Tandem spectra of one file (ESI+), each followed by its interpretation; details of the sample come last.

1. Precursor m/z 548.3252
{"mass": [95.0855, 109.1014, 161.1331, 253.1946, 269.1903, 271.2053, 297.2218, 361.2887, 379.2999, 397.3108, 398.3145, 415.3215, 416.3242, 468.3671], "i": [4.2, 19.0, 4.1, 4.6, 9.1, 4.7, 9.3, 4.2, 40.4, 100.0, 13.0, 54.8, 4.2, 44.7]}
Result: Best ion formula, uncertain: C27H50NO8S+. Retention time: 260 s.

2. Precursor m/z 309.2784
{"mass": [55.0548, 69.0702, 81.0701, 83.0493, 83.0858, 95.0857, 97.1013, 107.0856, 109.1012, 121.1012, 123.1170, 135.1170, 137.1326, 251.0953, 269.1060, 287.1162, 291.2679, 305.1266], "i": [22.4, 28.8, 35.6, 27.1, 25.4, 30.8, 11.4, 12.7, 26.3, 12.1, 20.9, 10.3, 15.1, 13.8, 57.9, 100.0, 28.8, 86.5], "ion": ["C4H7+", "C5H9+", "C6H9+", "C5H7O+", "C6H11+", "C7H11+", "C7H13+", "C8H11+", "C8H13+", "C9H13+", "C9H15+", "C10H15+", "C10H17+", "", "", "", "C20H35O+ loss of H2O", ""]}
Result: Ion C20H37O2+, likely [M+H]+ of C20H36O2; structure open. Retention time: 262 s.

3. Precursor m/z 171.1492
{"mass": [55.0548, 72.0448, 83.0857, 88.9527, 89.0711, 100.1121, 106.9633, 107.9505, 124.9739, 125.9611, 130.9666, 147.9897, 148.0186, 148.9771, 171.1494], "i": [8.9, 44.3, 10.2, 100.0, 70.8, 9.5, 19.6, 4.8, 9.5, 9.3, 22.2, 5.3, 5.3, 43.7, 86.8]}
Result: Ion C9H19N2O+, likely [M+H]+ of C9H18N2O; structure open. Retention time: 263 s.

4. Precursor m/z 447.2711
{"mass": [51.9107, 74.0718, 108.1220, 111.0811, 137.0602, 156.0117, 156.0778, 218.0219, 234.0964, 447.2736], "i": [2.4, 5.7, 3.0, 3.5, 14.9, 17.3, 12.7, 3.6, 3.7, 100.0], "ion": ["", "", "", "C7H11O+", "C8H9O2+", "", "", "", "", "C24H40NaO6+ (precursor)"]}
Result: Best ion formula, uncertain: C24H40NaO6+. A better scan would help confirm this. Retention time: 263 s.

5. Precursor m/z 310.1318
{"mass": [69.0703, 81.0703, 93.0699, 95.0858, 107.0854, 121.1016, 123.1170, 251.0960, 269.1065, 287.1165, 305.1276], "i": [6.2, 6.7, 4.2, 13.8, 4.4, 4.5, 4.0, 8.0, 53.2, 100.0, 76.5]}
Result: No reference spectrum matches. No formula scored well. Fragments with one fitting formula: 95.0858 C7H11+, 81.0703 C6H9+, 69.0703 C5H9+. Retention time: 264 s.

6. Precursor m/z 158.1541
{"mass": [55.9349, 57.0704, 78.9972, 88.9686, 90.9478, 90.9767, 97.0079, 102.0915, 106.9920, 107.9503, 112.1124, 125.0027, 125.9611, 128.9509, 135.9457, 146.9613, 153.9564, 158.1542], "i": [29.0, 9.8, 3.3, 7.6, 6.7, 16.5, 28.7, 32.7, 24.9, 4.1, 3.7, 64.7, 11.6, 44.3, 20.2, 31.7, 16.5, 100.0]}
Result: Ion C9H20NO+, likely [M+H]+ of C9H19NO; structure open. Some main peaks are unassigned, so the spectrum may be mixed. Retention time: 264 s.

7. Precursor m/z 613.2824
{"mass": [81.0894, 112.9692, 126.0218, 142.9388, 180.1022, 199.1480, 208.0650, 209.1338, 227.1430, 319.2426, 337.2523, 388.8415, 462.2680, 463.2703, 480.2777, 498.2842, 542.6082], "i": [4.0, 4.5, 33.9, 18.6, 6.0, 5.5, 5.7, 15.2, 8.7, 20.3, 42.6, 4.8, 100.0, 20.3, 19.9, 18.9, 5.5], "ion": ["", "C4HO2S+", "C2H8NO3S+", "", "C10H14NO2+", "C15H19+", "C7H14NO4S+", "", "C16H19O+", "", "", "", "C22H40NO9+", "", "", "", ""]}
Result: [M+NH4]+ of C26H45NO10S2; a weak lead is 3-Sulfocholyltaurine, CC(CCC(=O)NCCS(=O)(=O)O)C1CCC2C3C(O)CC4CC(OS(=O)(=O)O)CCC4(C)C3CC(O)C12C or something close to it. Class: Steroids and steroid derivatives. Retention time: 265 s.
Candidates for C26H45NO10S2 [M+NH4]+, with the chance of each: 3-Sulfocholyltaurine, CC(CCC(=O)NCCS(=O)(=O)O)C1CCC2C3C(O)CC4CC(OS(=O)(=O)O)CCC4(C)C3CC(O)C12C, p=0.28; CC(CCC(=O)NCCS(=O)(=O)O)C1CCC2C3C(OS(=O)(=O)O)CC4CC(O)CCC4(C)C3CC(O)C12C, p=0.14; CC(CCC(=O)NCCS(=O)(=O)O)C1CCC2C3C(O)CC4CC(O)CCC4(C)C3CC(OS(=O)(=O)O)C12C (in silico), p=0.03; something else, p=0.55

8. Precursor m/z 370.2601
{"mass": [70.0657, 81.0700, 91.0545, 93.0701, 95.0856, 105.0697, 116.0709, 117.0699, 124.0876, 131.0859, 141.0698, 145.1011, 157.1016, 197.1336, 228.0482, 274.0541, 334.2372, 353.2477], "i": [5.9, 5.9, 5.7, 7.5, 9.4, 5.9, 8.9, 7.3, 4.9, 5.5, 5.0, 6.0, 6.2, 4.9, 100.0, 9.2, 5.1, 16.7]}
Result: Best ion formula, uncertain: C20H36NO5+. A better scan would help confirm this. Some main peaks are unassigned, so the spectrum may be mixed. Retention time: 265 s.
